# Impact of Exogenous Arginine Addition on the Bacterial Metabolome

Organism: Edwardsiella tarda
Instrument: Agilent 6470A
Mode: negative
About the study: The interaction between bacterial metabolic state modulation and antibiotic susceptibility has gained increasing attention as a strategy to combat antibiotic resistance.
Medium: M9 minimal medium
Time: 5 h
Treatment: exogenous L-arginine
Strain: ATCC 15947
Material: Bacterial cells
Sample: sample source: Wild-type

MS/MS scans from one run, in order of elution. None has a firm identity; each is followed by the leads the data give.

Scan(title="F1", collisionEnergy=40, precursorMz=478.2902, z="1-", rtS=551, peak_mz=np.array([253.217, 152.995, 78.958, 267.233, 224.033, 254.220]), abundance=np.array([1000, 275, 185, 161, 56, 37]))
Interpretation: Ion formula probably C23H45NO7P-. A better scan would help confirm this. The spectrum may be mixed.

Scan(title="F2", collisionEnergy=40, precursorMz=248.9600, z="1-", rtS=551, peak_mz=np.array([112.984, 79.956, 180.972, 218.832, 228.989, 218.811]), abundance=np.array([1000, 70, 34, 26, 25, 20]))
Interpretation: Reads as salt cluster ion (C4O4F6Na-). May be an in-source fragment.

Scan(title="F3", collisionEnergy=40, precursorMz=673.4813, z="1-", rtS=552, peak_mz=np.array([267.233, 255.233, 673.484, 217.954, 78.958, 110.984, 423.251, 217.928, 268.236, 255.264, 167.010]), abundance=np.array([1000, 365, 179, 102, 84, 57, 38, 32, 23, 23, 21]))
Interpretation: Ion formula probably C37H70O8P-. This spectrum alone may not be enough to confirm it.

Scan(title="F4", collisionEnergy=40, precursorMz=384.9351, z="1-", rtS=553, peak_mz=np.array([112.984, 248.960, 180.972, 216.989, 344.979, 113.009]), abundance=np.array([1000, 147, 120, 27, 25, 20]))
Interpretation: Reads as salt cluster ion (C6O6F9Na2-).

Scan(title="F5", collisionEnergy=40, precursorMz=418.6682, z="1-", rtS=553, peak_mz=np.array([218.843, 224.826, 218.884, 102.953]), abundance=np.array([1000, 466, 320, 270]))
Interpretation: Likely inorganic or metal-containing ion.

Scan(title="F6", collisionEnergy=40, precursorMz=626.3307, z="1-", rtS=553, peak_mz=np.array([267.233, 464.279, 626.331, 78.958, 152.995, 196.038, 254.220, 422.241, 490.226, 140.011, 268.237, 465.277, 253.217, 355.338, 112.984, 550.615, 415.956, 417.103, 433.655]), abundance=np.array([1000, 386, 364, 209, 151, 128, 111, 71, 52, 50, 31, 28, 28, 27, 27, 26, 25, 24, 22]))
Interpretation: The ion is C28H53NO12P-.

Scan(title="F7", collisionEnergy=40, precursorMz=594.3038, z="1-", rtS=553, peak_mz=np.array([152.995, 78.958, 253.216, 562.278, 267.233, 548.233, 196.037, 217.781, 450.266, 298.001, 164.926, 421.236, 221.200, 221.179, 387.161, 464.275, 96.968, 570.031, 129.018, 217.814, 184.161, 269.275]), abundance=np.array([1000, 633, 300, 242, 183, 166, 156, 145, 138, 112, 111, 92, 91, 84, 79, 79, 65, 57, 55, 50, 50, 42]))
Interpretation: Tentatively the lipid PS 21:1;O (C27H50NO11P, [M-H]-).
Peak assignments: 562.278 C26H45NO10P- (loss of CH4O); 548.233 C25H41O11P-•; 464.275 C22H43NO7P-; 421.236 C20H38O7P-; 253.216 C16H29O2-; 196.037 C5H11NO5P-; 152.995 C3H6O5P-; 129.018 C5H5O4-; 96.968 H2O4P-; 78.958 O3P-

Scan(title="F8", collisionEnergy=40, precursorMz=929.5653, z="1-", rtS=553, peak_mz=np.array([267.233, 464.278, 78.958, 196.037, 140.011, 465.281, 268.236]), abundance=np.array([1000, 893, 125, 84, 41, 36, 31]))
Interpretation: The ion is C44H87N2O14P2-. Class: Glycerophospholipids.
Peak assignments: 196.037 C5H11NO5P-; 140.011 C2H7NO4P-; 78.958 O3P-

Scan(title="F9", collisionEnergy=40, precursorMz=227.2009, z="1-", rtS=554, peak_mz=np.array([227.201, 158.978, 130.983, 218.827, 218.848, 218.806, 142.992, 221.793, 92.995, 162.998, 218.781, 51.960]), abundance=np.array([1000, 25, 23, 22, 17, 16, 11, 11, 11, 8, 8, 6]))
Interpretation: The ion is C14H27O2-. May be an in-source fragment.

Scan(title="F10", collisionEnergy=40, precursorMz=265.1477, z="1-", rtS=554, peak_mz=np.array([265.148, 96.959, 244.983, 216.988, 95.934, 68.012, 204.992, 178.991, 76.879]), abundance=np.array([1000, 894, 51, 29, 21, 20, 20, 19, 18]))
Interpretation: Likely Dodecyl sulfate, CCCCCCCCCCCCOS(=O)(=O)O or a close isomer (C12H26O4S, [M-H]-). Class: Organic sulfuric acids and derivatives.
Candidates for C12H26O4S [M-H]-, with the chance of each: 0.89 Dodecyl sulfate, CCCCCCCCCCCCOS(=O)(=O)O; 0.11 something else
Peak assignments: 265.148 precursor; 96.959 HO4S-

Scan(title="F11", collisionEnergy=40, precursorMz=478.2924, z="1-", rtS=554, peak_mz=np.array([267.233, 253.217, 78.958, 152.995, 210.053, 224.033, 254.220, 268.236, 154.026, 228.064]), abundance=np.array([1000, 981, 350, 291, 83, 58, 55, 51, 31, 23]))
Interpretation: Ion C23H45NO7P-, likely [M-H]- of C23H46NO7P; structure open. The spectrum may be mixed.
Candidates for C23H46NO7P [M-H]-, with the chance of each: 0.13 CCCCCCCC=CCCCCCCCC(=O)OCC(O)COP(=O)(O)OCCNC (in silico); 0.03 CCCCCCC1CC1CCCCCCCC(=O)OCC(O)COP(=O)(O)OCCNC (in silico); 0.84 something else
Peak assignments: 253.217 C16H29O2-; 224.033 C6H11NO6P-; 210.053 C6H13NO5P-; 152.995 C3H6O5P-; 78.958 O3P-

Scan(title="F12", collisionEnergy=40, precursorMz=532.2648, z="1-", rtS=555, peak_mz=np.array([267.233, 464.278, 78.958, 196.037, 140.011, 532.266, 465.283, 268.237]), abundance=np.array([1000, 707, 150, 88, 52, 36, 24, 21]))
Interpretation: Ion formula probably C25H43NO9P-. This ion alone may not settle the call.

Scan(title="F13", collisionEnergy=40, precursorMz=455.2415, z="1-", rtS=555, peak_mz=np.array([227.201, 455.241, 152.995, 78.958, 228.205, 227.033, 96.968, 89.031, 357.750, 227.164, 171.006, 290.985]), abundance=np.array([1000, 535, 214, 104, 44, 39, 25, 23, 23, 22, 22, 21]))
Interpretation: Tentatively the lipid LPG 14:0 (C20H41O9P, [M-H]-).
Peak assignments: 455.241 precursor; 227.201 C14H27O2-; 152.995 C3H6O5P-; 78.958 O3P-

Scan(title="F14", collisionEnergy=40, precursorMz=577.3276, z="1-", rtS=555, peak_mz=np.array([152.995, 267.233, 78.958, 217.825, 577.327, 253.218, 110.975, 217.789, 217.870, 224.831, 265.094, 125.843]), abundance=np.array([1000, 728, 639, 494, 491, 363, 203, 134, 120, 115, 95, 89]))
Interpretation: Ion formula probably C27H50N2O9P-.
Peak assignments: 577.327 precursor; 267.233 C17H31O2-; 265.094 C9H18N2O5P-; 152.995 C3H6O5P-; 78.958 O3P-

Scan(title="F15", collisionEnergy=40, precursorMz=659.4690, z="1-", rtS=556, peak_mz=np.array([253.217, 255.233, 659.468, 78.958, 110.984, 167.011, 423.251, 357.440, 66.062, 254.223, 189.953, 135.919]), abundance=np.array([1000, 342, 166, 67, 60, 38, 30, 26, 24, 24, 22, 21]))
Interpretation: The ion is C36H68O8P-.
